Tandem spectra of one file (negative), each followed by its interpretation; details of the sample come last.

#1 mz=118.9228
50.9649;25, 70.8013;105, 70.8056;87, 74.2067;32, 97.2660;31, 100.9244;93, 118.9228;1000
Reads as inorganic or metal-containing ion. A better scan would help confirm this. (p = 0.78) The spectrum may be mixed. RT = 9.5 min Collision energy 21.5.

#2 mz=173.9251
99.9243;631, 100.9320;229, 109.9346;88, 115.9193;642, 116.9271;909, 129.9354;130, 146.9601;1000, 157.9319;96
Reads as inorganic or metal-containing ion. (p = 0.80). RT = 9.5 min Collision energy 21.5.

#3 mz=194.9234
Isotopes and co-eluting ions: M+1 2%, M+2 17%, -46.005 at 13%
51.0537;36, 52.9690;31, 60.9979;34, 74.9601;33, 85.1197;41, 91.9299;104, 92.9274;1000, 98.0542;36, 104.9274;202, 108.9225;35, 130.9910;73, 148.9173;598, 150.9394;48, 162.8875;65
Reads as inorganic or metal-containing ion. (p = 0.80). RT = 9.5 min Collision energy 21.5.

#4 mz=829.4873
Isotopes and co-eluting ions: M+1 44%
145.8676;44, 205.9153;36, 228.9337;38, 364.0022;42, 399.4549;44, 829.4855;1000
Best ion formula, uncertain: C43H74O13P-. A better scan would help confirm this. RT = 9.5 min Collision energy 21.5.

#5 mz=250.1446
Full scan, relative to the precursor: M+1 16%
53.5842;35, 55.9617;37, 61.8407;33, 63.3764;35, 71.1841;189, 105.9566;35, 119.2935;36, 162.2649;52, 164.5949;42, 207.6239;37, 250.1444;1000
Reads as inorganic or metal-containing ion. A better scan would help confirm this. (p = 0.78). RT = 9.5 min Collision energy 21.5.

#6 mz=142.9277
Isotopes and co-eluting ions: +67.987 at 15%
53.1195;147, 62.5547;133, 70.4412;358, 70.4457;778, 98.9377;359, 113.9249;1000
Reads as inorganic or metal-containing ion. A better scan would help confirm this. (p = 0.78). RT = 9.6 min Collision energy 21.5.

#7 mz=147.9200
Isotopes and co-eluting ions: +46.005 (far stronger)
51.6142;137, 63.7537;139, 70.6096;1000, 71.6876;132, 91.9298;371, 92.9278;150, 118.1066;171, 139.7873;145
Reads as inorganic or metal-containing ion. A better scan would help confirm this. (p = 0.78). RT = 9.6 min Collision energy 21.5.

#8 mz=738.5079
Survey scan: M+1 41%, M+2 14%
82.0534;11, 82.0589;40, 152.9946;62, 279.2328;1000 <C18H31O2->, 458.2677;43 <C23H41NO6P->, 476.2784;21, 738.5078;740 <C41H73NO8P- (precursor)>
Ion C41H73NO8P-, likely [M-H]- of C41H74NO8P; structure open. Class: Glycerophospholipids. (p = 1.00). RT = 9.6 min Collision energy 21.5.
Chance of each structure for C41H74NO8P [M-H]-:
  LNAPE 18:2/N-18:2, CCCCCC=CCC=CCCCCCCCC(=O)NCCOP(=O)(O)OCC(O)COC(=O)CCCCCCCC=CCC=CCCCCC, p=0.30
  something else, p=0.70

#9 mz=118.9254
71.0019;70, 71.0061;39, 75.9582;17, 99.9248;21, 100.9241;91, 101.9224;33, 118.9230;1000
Reads as inorganic or metal-containing ion. (p = 0.80) The spectrum may be mixed. RT = 9.6 min Collision energy 21.5.

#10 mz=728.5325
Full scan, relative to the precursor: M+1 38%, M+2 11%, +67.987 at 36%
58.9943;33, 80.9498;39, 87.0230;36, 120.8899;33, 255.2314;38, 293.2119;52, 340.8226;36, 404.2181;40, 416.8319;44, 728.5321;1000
Best ion formula, uncertain: C40H74NO10-. A better scan would help confirm this. RT = 9.6 min Collision energy 21.5.

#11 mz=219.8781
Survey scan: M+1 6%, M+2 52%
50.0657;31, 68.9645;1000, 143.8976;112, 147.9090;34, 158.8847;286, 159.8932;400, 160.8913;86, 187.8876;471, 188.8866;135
Reads as inorganic or metal-containing ion. (p = 0.80). RT = 9.6 min Collision energy 21.5.

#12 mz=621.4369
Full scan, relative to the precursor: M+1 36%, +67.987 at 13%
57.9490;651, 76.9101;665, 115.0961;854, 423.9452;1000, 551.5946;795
Best ion formula, uncertain: C36H61O8-. Some main peaks are unassigned, so the spectrum may be mixed. RT = 9.6 min Collision energy 21.5.

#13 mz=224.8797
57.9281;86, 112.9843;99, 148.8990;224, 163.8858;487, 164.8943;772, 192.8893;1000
Reads as inorganic or metal-containing ion. (p = 0.80). RT = 9.6 min Collision energy 21.5.

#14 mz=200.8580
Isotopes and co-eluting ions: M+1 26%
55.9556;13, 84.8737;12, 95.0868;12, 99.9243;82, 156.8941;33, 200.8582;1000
Reads as inorganic or metal-containing ion. (p = 0.65). RT = 9.6 min Collision energy 21.5.

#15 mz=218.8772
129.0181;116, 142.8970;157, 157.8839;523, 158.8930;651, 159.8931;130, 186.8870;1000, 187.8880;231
Reads as inorganic or metal-containing ion. (p = 0.80). RT = 9.6 min Collision energy 21.5.

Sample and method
Organism or sample type: Solanum lycopersicum
Mass spectrometer: Thermo Q Exactive Plus Orbitrap
Sample: strain: Moneymaker; method: C30 reversed phase, negative mode; extract: isopropanol/chloroform/methanol lipid extraction; treatment: hypoxia (48 h waterlogging); material: roots; chromatography: Reversed phase; Thermo Accucore C30 (150 x 2.1mm,2.6um)
Data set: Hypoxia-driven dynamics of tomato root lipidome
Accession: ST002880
